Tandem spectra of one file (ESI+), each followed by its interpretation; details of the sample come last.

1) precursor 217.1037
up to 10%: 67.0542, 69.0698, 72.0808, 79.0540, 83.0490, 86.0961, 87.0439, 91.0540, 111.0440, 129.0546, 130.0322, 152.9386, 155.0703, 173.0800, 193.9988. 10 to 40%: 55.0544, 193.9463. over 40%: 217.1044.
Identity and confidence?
Low-mass fragments fit 91.0540 C7H7+, 79.0540 C6H7+, 67.0542 C5H7+, 55.0544 C4H7+. No formula scored well. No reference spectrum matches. RT 2.2 min.

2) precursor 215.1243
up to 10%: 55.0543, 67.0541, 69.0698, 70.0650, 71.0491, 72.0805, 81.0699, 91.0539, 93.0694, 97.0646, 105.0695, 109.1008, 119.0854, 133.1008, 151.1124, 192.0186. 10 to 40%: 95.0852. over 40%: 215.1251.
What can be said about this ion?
No formula scored well. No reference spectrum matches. RT 2.2 min.

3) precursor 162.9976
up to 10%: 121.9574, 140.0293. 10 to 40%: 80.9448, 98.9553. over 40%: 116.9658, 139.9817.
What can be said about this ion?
Likely inorganic or metal-containing ion. (p = 0.80). RT 2.4 min.

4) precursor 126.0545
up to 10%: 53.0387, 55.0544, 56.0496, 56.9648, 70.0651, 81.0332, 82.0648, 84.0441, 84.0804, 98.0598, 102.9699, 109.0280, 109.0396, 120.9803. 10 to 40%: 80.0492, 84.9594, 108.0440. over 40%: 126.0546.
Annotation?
C6H8NO2+; most likely C6H7NO2 as [M+H]+. No structure assigned. Likely class: Phenols. (p = 0.95). RT 2.4 min.
Peak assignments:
  53.0387: C4H5+ (loss of C2H3NO2)
  55.0544: C4H7+ (loss of C2HNO2)
  56.0496: C3H6N+ (loss of C3H2O2)
  70.0651: C4H8N+ (loss of C2O2)
  80.0492: C5H6N+ (loss of CH2O2)
  81.0332: C5H5O+ (loss of CH3NO)
  82.0648: C5H8N+ (loss of CO2)
  84.0441: C4H6NO+ (loss of C2H2O)
  98.0598: C5H8NO+ (loss of CO)
  108.0440: C6H6NO+ (loss of H2O)
  109.0280: C6H5O2+ (loss of NH3)
  126.0546: precursor
Ranked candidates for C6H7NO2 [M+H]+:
  4-aminobenzene-1,3-diol, Nc1ccc(O)cc1O (4%)
  4-Aminocatechol, Nc1ccc(O)c(O)c1 (4%)
  3-aminobenzene-1,2-diol, Nc1cccc(O)c1O (4%)
  2-aminobenzene-1,3-diol, Nc1c(O)cccc1O (4%)
  aminohydroquinone, Nc1cc(O)ccc1O (4%)
  something else (80%)

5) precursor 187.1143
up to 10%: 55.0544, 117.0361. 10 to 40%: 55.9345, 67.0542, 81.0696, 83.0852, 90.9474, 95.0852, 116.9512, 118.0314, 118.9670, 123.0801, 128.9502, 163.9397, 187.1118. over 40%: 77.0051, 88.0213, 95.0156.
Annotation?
Best ion formula, uncertain: C10H19OS+. The call may need more than this one scan. Much of the strong signal is not assigned to this ion. RT 2.4 min.

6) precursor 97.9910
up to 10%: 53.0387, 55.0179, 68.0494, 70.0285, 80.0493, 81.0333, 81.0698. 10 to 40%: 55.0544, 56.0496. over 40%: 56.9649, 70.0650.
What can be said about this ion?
Likely inorganic or metal-containing ion. This scan alone may not settle the call. (p = 0.77). RT 2.4 min.

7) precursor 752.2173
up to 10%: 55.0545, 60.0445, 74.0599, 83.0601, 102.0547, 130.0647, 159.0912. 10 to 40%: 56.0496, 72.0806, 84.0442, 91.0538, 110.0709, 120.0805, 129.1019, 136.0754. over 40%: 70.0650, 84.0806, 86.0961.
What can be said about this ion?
Low-mass fragments fit 159.0912 C10H11N2+, 136.0754 C8H10NO+, 130.0647 C9H8N+, 129.1019 C6H13N2O+, 120.0805 C8H10N+, 110.0709 C5H8N3+, 102.0547 C4H8NO2+, 91.0538 C7H7+, 86.0961 C5H12N+, 84.0806 C5H10N+, 84.0442 C4H6NO+, 83.0601 C4H7N2+, 74.0599 C3H8NO+, 72.0806 C4H10N+, 70.0650 C4H8N+, 60.0445 C2H6NO+, 56.0496 C3H6N+, 55.0545 C4H7+. Tentative formulas, best first: C25H42N3O23+ (100% of fragment height). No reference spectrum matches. RT 2.5 min.

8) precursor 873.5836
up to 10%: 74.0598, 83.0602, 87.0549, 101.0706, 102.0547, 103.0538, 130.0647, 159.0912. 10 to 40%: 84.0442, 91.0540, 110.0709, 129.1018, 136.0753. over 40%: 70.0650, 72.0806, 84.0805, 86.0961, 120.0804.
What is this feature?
Low-mass fragments fit 159.0912 C10H11N2+, 136.0753 C8H10NO+, 130.0647 C9H8N+, 129.1018 C6H13N2O+, 120.0804 C8H10N+, 110.0709 C5H8N3+, 103.0538 C8H7+, 102.0547 C4H8NO2+, 101.0706 C4H9N2O+, 91.0540 C7H7+, 87.0549 C3H7N2O+, 86.0961 C5H12N+, 84.0805 C5H10N+, 84.0442 C4H6NO+, 83.0602 C4H7N2+, 74.0598 C3H8NO+, 72.0806 C4H10N+, 70.0650 C4H8N+. No formula scored well. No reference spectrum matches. RT 2.5 min.

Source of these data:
MS platform: Q Exactive
Method: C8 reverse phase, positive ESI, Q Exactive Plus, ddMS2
Run type: blank
Dataset: Mice GIMap Stomach Positive
MassIVE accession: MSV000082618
